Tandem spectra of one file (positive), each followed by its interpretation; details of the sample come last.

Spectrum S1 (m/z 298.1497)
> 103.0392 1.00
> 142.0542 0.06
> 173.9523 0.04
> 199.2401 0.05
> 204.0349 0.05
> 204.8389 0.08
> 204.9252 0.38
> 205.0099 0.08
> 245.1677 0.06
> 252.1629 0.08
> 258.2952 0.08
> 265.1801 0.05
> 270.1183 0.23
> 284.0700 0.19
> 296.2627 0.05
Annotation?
Mass differences fit C2H4 to 270.1183. Low-mass fragments fit 103.0392 C4H7O3+. RT 8.4 min.

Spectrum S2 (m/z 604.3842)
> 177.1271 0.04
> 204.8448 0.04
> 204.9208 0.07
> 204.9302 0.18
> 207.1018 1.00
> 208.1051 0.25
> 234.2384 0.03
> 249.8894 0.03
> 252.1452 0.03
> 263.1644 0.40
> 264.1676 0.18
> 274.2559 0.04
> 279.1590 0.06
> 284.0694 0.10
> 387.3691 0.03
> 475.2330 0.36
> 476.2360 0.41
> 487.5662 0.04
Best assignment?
[M+NH4]+ of C34H50O8; best candidate, uncertain: Cc1cc(CCC(=O)OCCOCCOCCOC(=O)CCc2cc(C)c(O)c(C(C)(C)C)c2)cc(C(C)(C)C)c1O. Confidence 0.68. RT 8.3 min.
Candidates for C34H50O8 [M+NH4]+, with the chance of each: Cc1cc(CCC(=O)OCCOCCOCCOC(=O)CCc2cc(C)c(O)c(C(C)(C)C)c2)cc(C(C)(C)C)c1O (0.68); not listed (0.32)
Fragment ions: 177.1271: C12H17O+; 207.1018: C12H15O3+; 263.1644: C16H23O3+; 279.1590: C16H23O4+; 475.2330: C26H35O8+

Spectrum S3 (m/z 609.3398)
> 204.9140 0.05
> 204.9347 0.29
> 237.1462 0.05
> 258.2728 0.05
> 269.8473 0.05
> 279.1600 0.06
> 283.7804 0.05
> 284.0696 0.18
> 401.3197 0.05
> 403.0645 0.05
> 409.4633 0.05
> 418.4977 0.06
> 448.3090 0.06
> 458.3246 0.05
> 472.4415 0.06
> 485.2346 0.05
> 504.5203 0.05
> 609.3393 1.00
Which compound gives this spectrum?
Ion formula C34H50NaO8+; adduct and structure open. This ion alone may not settle the call. RT 9.1 min.

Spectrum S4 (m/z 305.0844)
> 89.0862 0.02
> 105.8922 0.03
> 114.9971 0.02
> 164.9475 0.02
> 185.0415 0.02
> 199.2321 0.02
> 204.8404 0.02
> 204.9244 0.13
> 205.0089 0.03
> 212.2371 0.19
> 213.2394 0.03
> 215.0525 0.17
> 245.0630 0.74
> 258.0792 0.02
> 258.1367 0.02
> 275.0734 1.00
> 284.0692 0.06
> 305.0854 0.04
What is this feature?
Mass differences fit CH2O to 275.0734, C2H4O2 to 245.0630. Tentative formulas, best first: C16H17O4S+, score 0.13. RT 8.7 min.

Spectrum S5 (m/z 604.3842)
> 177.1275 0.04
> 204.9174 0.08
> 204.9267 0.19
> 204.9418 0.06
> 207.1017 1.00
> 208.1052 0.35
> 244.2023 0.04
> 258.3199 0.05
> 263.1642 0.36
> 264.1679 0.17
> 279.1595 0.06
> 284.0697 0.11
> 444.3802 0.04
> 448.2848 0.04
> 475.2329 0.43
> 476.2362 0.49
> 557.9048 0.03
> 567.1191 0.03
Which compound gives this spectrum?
[M+NH4]+ of C34H50O8; best candidate, uncertain: Cc1cc(CCC(=O)OCCOCCOCCOC(=O)CCc2cc(C)c(O)c(C(C)(C)C)c2)cc(C(C)(C)C)c1O. Class: Benzene and substituted derivatives. Confidence 0.69. RT 8.8 min.
Candidates for C34H50O8 [M+NH4]+, with the chance of each: Cc1cc(CCC(=O)OCCOCCOCCOC(=O)CCc2cc(C)c(O)c(C(C)(C)C)c2)cc(C(C)(C)C)c1O (0.69); not listed (0.31)
Fragment ions: 177.1275: C12H17O+; 207.1017: C12H15O3+; 263.1642: C16H23O3+; 279.1595: C16H23O4+; 475.2329: C26H35O8+

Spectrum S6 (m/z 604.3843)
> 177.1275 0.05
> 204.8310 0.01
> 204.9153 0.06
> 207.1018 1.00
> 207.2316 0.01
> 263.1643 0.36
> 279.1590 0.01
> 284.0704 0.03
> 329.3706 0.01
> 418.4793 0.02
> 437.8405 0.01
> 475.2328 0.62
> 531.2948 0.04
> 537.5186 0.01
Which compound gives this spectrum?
Likely Cc1cc(CCC(=O)OCCOCCOCCOC(=O)CCc2cc(C)c(O)c(C(C)(C)C)c2)cc(C(C)(C)C)c1O (C34H50O8, [M+NH4]+). Confidence 0.81. RT 7.5 min.
Candidates for C34H50O8 [M+NH4]+, with the chance of each: Cc1cc(CCC(=O)OCCOCCOCCOC(=O)CCc2cc(C)c(O)c(C(C)(C)C)c2)cc(C(C)(C)C)c1O (0.81); not listed (0.19)
Fragment ions: 177.1275: C12H17O+; 207.1018: C12H15O3+; 263.1643: C16H23O3+; 475.2328: C26H35O8+

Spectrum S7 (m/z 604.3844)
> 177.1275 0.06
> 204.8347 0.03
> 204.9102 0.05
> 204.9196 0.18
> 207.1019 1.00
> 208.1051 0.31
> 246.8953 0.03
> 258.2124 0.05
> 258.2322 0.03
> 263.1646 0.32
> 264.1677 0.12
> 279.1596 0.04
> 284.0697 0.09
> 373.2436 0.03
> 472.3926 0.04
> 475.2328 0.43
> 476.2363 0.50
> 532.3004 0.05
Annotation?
[M+NH4]+ of C34H50O8; best candidate, uncertain: Cc1cc(CCC(=O)OCCOCCOCCOC(=O)CCc2cc(C)c(O)c(C(C)(C)C)c2)cc(C(C)(C)C)c1O. Class: Benzene and substituted derivatives. Confidence 0.68. RT 7.7 min.
Candidates for C34H50O8 [M+NH4]+, with the chance of each: Cc1cc(CCC(=O)OCCOCCOCCOC(=O)CCc2cc(C)c(O)c(C(C)(C)C)c2)cc(C(C)(C)C)c1O (0.68); not listed (0.32)
Fragment ions: 177.1275: C12H17O+; 207.1019: C12H15O3+; 263.1646: C16H23O3+; 475.2328: C26H35O8+

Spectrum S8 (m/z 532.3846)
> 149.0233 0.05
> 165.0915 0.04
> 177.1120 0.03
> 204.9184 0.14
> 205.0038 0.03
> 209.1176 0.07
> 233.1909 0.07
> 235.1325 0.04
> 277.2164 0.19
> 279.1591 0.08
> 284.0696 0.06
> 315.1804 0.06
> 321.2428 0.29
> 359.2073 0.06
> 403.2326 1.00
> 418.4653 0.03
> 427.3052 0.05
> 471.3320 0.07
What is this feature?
[M+NH4]+ of C28H50O8; a weak lead is CC(C)(C)CC(C)(C)c1ccc(OCCOCCOCCOCCOCCOCCOCCO)cc1 or something close to it. Class: Benzene and substituted derivatives. Confidence 0.52. RT 7.9 min.
Candidates for C28H50O8 [M+NH4]+, with the chance of each: CC(C)(C)CC(C)(C)c1ccc(OCCOCCOCCOCCOCCOCCOCCO)cc1 (0.34); CCCCCC(C)(C)c1ccc(OCCOCCOCCOCCOCCOCCOCCO)cc1 (0.06); not listed (0.60)
Fragment ions: 149.0233: C8H5O3+; 165.0915: C10H13O2+; 209.1176: C12H17O3+; 233.1909: C16H25O+; 277.2164: C18H29O2+; 279.1591: C16H23O4+; 315.1804: C16H27O6+; 359.2073: C18H31O7+; 403.2326: C20H35O8+; 427.3052: C24H43O6+; 471.3320: C26H47O7+ (C2H7NO lost)

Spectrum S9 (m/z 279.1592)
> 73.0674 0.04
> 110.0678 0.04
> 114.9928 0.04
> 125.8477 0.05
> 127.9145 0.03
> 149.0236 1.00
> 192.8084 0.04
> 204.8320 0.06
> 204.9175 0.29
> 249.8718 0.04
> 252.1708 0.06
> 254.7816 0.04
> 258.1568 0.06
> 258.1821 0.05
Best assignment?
Ion formula probably C16H23O4+. This scan alone may not settle the call. Confidence 0.70. RT 7.5 min.
Fragment ions: 149.0236: C8H5O3+

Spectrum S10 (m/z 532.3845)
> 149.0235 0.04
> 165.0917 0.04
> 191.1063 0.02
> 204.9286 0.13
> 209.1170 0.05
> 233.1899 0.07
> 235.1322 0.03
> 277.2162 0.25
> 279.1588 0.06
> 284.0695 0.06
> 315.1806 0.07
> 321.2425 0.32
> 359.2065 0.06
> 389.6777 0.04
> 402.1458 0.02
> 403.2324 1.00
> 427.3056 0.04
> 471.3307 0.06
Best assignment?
[M+NH4]+ of C28H50O8; a weak lead is CC(C)(C)CC(C)(C)c1ccc(OCCOCCOCCOCCOCCOCCOCCO)cc1 or something close to it. Class: Benzene and substituted derivatives. Confidence 0.52. RT 8.4 min.
Candidates for C28H50O8 [M+NH4]+, with the chance of each: CC(C)(C)CC(C)(C)c1ccc(OCCOCCOCCOCCOCCOCCOCCO)cc1 (0.34); CCCCCC(C)(C)c1ccc(OCCOCCOCCOCCOCCOCCOCCO)cc1 (0.06); not listed (0.60)
Fragment ions: 209.1170: C12H17O3+; 233.1899: C16H25O+; 277.2162: C18H29O2+; 279.1588: C16H23O4+; 315.1806: C16H27O6+; 359.2065: C18H31O7+; 403.2324: C20H35O8+; 471.3307: C26H47O7+ (C2H7NO lost)

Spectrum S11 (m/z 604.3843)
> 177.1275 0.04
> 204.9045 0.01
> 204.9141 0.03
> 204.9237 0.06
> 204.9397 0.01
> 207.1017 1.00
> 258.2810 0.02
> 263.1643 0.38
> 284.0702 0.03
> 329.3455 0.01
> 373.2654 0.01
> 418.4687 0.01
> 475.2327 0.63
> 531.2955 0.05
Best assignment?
Likely Cc1cc(CCC(=O)OCCOCCOCCOC(=O)CCc2cc(C)c(O)c(C(C)(C)C)c2)cc(C(C)(C)C)c1O (C34H50O8, [M+NH4]+). Class: Benzene and substituted derivatives. Confidence 0.81. RT 8.1 min.
Candidates for C34H50O8 [M+NH4]+, with the chance of each: Cc1cc(CCC(=O)OCCOCCOCCOC(=O)CCc2cc(C)c(O)c(C(C)(C)C)c2)cc(C(C)(C)C)c1O (0.81); not listed (0.19)
Fragment ions: 177.1275: C12H17O+; 207.1017: C12H15O3+; 263.1643: C16H23O3+; 475.2327: C26H35O8+; 531.2955: C30H43O8+ (C4H11N lost)

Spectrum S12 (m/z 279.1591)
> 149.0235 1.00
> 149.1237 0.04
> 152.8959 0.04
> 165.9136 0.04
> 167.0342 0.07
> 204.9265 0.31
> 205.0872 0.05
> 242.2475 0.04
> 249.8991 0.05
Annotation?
Ion C16H23O4+, likely [M+H]+ of C16H22O4; structure open. Class: Benzene and substituted derivatives. Confidence 0.86. RT 8.9 min.
Candidates for C16H22O4 [M+H]+, with the chance of each: Dibutyl phthalate, CCCCOC(=O)c1ccccc1C(=O)OCCCC (0.26); Diisobutyl phthalate, CC(C)COC(=O)c1ccccc1C(=O)OCC(C)C (0.06); Octyl hydrogen phthalate, CCCCCCCCOC(=O)c1ccccc1C(=O)O (0.03); not listed (0.65)
Fragment ions: 149.0235: C8H5O3+; 167.0342: C8H7O4+

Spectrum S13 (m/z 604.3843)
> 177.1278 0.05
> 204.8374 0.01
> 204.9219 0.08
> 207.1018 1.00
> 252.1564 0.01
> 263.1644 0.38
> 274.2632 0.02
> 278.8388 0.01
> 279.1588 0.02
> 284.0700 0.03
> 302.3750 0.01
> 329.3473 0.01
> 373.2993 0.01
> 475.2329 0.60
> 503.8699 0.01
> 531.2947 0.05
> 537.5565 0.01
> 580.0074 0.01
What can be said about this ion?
Likely Cc1cc(CCC(=O)OCCOCCOCCOC(=O)CCc2cc(C)c(O)c(C(C)(C)C)c2)cc(C(C)(C)C)c1O (C34H50O8, [M+NH4]+). Confidence 0.81. RT 8.7 min.
Candidates for C34H50O8 [M+NH4]+, with the chance of each: Cc1cc(CCC(=O)OCCOCCOCCOC(=O)CCc2cc(C)c(O)c(C(C)(C)C)c2)cc(C(C)(C)C)c1O (0.81); not listed (0.19)
Fragment ions: 177.1278: C12H17O+; 207.1018: C12H15O3+; 263.1644: C16H23O3+; 475.2329: C26H35O8+; 531.2947: C30H43O8+ (C4H11N lost)

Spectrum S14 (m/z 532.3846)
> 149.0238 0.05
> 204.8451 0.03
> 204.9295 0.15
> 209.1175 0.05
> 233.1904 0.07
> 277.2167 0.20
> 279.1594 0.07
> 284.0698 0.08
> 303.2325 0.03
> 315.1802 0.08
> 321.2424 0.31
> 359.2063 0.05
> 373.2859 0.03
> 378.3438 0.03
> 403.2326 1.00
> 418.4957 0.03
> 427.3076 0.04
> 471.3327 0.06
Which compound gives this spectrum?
[M+NH4]+ of C28H50O8; a weak lead is CC(C)(C)CC(C)(C)c1ccc(OCCOCCOCCOCCOCCOCCOCCO)cc1 or something close to it. Confidence 0.52. RT 9.0 min.
Candidates for C28H50O8 [M+NH4]+, with the chance of each: CC(C)(C)CC(C)(C)c1ccc(OCCOCCOCCOCCOCCOCCOCCO)cc1 (0.34); CCCCCC(C)(C)c1ccc(OCCOCCOCCOCCOCCOCCOCCO)cc1 (0.06); not listed (0.60)
Fragment ions: 149.0238: C8H5O3+; 209.1175: C12H17O3+; 233.1904: C16H25O+; 277.2167: C18H29O2+; 279.1594: C16H23O4+; 315.1802: C16H27O6+; 359.2063: C18H31O7+; 403.2326: C20H35O8+; 471.3327: C26H47O7+ (C2H7NO lost)

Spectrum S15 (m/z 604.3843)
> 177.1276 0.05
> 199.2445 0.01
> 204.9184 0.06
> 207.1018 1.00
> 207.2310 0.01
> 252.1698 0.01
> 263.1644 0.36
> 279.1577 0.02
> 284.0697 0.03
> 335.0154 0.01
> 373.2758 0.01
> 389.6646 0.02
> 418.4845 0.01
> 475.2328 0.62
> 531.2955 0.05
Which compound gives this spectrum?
Likely Cc1cc(CCC(=O)OCCOCCOCCOC(=O)CCc2cc(C)c(O)c(C(C)(C)C)c2)cc(C(C)(C)C)c1O (C34H50O8, [M+NH4]+). Confidence 0.81. RT 7.5 min.
Candidates for C34H50O8 [M+NH4]+, with the chance of each: Cc1cc(CCC(=O)OCCOCCOCCOC(=O)CCc2cc(C)c(O)c(C(C)(C)C)c2)cc(C(C)(C)C)c1O (0.81); not listed (0.19)
Fragment ions: 177.1276: C12H17O+; 207.1018: C12H15O3+; 263.1644: C16H23O3+; 475.2328: C26H35O8+; 531.2955: C30H43O8+ (C4H11N lost)

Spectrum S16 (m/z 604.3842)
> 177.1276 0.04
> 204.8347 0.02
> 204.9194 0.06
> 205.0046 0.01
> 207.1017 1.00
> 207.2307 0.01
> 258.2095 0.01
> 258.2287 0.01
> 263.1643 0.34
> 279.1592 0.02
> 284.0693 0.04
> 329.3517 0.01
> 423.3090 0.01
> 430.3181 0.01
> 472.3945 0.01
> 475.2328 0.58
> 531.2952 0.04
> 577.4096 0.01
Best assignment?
Likely Cc1cc(CCC(=O)OCCOCCOCCOC(=O)CCc2cc(C)c(O)c(C(C)(C)C)c2)cc(C(C)(C)C)c1O (C34H50O8, [M+NH4]+). Class: Benzene and substituted derivatives. Confidence 0.81. RT 8.1 min.
Candidates for C34H50O8 [M+NH4]+, with the chance of each: Cc1cc(CCC(=O)OCCOCCOCCOC(=O)CCc2cc(C)c(O)c(C(C)(C)C)c2)cc(C(C)(C)C)c1O (0.81); not listed (0.19)
Fragment ions: 177.1276: C12H17O+; 207.1017: C12H15O3+; 263.1643: C16H23O3+; 475.2328: C26H35O8+; 531.2952: C30H43O8+ (C4H11N lost)

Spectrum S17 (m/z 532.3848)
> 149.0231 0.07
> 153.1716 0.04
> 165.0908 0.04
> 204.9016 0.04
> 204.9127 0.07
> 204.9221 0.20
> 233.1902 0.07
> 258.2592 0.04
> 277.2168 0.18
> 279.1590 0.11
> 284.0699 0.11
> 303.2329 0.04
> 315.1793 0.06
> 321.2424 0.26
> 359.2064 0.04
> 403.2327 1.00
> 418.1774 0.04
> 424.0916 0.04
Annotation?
[M+NH4]+ of C28H50O8; a weak lead is CC(C)(C)CC(C)(C)c1ccc(OCCOCCOCCOCCOCCOCCOCCO)cc1 or something close to it. Confidence 0.51. RT 7.3 min.
Candidates for C28H50O8 [M+NH4]+, with the chance of each: CC(C)(C)CC(C)(C)c1ccc(OCCOCCOCCOCCOCCOCCOCCO)cc1 (0.33); CCCCCC(C)(C)c1ccc(OCCOCCOCCOCCOCCOCCOCCO)cc1 (0.06); not listed (0.61)
Fragment ions: 149.0231: C8H5O3+; 165.0908: C10H13O2+; 233.1902: C16H25O+; 277.2168: C18H29O2+; 279.1590: C16H23O4+; 315.1793: C16H27O6+; 359.2064: C18H31O7+; 403.2327: C20H35O8+

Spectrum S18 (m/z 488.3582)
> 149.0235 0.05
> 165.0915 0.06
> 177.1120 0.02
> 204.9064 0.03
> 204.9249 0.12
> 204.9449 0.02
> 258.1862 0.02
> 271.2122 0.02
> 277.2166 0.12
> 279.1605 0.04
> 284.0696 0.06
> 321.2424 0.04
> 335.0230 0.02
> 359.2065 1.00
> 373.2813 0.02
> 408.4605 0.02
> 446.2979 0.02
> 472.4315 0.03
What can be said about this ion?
[M+NH4]+ of C26H46O7; a weak lead is CC(C)(C)CC(C)(C)c1ccc(OCCOCCOCCOCCOCCOCCO)cc1 or something close to it. Confidence 0.52. RT 7.4 min.
Candidates for C26H46O7 [M+NH4]+, with the chance of each: CC(C)(C)CC(C)(C)c1ccc(OCCOCCOCCOCCOCCOCCO)cc1 (0.36); not listed (0.64)
Fragment ions: 149.0235: C8H5O3+; 165.0915: C10H13O2+; 359.2065: C18H31O7+

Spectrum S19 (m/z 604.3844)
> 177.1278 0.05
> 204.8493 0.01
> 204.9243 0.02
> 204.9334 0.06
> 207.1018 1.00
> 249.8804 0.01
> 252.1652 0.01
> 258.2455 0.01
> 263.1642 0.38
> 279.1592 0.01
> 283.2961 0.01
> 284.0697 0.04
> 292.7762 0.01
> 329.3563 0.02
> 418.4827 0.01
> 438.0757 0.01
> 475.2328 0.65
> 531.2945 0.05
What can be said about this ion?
Likely Cc1cc(CCC(=O)OCCOCCOCCOC(=O)CCc2cc(C)c(O)c(C(C)(C)C)c2)cc(C(C)(C)C)c1O (C34H50O8, [M+NH4]+). Class: Benzene and substituted derivatives. Confidence 0.81. RT 9.2 min.
Candidates for C34H50O8 [M+NH4]+, with the chance of each: Cc1cc(CCC(=O)OCCOCCOCCOC(=O)CCc2cc(C)c(O)c(C(C)(C)C)c2)cc(C(C)(C)C)c1O (0.81); not listed (0.19)
Fragment ions: 177.1278: C12H17O+; 207.1018: C12H15O3+; 263.1642: C16H23O3+; 475.2328: C26H35O8+; 531.2945: C30H43O8+ (C4H11N lost)

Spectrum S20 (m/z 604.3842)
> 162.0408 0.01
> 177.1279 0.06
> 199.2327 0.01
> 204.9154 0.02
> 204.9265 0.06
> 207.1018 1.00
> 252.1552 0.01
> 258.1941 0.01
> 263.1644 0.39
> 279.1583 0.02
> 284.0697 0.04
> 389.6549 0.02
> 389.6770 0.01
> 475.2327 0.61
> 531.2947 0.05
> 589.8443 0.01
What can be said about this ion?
Likely Cc1cc(CCC(=O)OCCOCCOCCOC(=O)CCc2cc(C)c(O)c(C(C)(C)C)c2)cc(C(C)(C)C)c1O (C34H50O8, [M+NH4]+). Confidence 0.81. RT 8.6 min.
Candidates for C34H50O8 [M+NH4]+, with the chance of each: Cc1cc(CCC(=O)OCCOCCOCCOC(=O)CCc2cc(C)c(O)c(C(C)(C)C)c2)cc(C(C)(C)C)c1O (0.81); not listed (0.19)
Fragment ions: 177.1279: C12H17O+; 207.1018: C12H15O3+; 263.1644: C16H23O3+; 475.2327: C26H35O8+; 531.2947: C30H43O8+ (C4H11N lost)

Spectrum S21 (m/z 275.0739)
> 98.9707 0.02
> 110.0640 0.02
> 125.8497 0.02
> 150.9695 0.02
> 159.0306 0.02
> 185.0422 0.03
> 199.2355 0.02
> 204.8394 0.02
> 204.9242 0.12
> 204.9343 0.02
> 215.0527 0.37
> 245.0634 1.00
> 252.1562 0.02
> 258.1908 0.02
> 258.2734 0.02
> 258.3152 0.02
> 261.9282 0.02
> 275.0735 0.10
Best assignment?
Mass differences fit CH2O to 245.0634, C2H4O2 to 215.0527. Tentative formulas, best first: C15H15O3S+, score 0.35. RT 8.2 min.

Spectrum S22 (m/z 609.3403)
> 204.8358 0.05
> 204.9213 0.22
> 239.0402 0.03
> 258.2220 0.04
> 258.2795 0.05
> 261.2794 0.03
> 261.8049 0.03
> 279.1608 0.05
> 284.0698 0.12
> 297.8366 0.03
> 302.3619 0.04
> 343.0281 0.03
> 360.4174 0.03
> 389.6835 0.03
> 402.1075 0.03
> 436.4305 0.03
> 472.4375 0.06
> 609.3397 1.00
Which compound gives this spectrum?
Ion formula probably C34H50NaO8+. This ion alone may not settle the call. RT 7.8 min.

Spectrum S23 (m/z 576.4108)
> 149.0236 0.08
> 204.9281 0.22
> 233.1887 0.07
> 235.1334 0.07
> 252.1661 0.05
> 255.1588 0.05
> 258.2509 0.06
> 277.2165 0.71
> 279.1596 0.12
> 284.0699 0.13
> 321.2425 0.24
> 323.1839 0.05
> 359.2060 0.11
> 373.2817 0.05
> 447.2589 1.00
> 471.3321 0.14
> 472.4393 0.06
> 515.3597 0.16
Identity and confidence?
Tentative formulas, best first: C30H58NO9+, score 0.31. RT 9.0 min.

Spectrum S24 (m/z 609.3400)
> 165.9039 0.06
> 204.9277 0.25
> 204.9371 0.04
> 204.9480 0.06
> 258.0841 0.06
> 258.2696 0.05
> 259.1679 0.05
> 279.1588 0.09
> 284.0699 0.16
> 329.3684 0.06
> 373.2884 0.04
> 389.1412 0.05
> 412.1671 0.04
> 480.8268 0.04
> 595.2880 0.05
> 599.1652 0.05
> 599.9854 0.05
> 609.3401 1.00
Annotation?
Ion formula probably C34H50NaO8+. This ion alone may not settle the call. RT 8.9 min.

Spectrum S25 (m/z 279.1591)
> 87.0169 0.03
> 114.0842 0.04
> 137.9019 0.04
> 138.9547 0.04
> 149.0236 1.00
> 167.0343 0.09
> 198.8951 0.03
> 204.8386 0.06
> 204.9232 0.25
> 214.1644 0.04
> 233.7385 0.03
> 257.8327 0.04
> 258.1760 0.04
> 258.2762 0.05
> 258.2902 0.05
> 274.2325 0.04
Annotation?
Ion C16H23O4+, likely [M+H]+ of C16H22O4; structure open. Confidence 0.85. RT 8.4 min.
Candidates for C16H22O4 [M+H]+, with the chance of each: Dibutyl phthalate, CCCCOC(=O)c1ccccc1C(=O)OCCCC (0.08); Diisobutyl phthalate, CC(C)COC(=O)c1ccccc1C(=O)OCC(C)C (0.05); Octyl hydrogen phthalate, CCCCCCCCOC(=O)c1ccccc1C(=O)O (0.03); not listed (0.84)
Fragment ions: 149.0236: C8H5O3+; 167.0343: C8H7O4+

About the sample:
Species: Chlorella sorokiniana
Acquired on: LTQ Orbitrap
Material: culture
Extract: acetonitrile
Study: Thesis - Chapter 3: Extraction Solvent
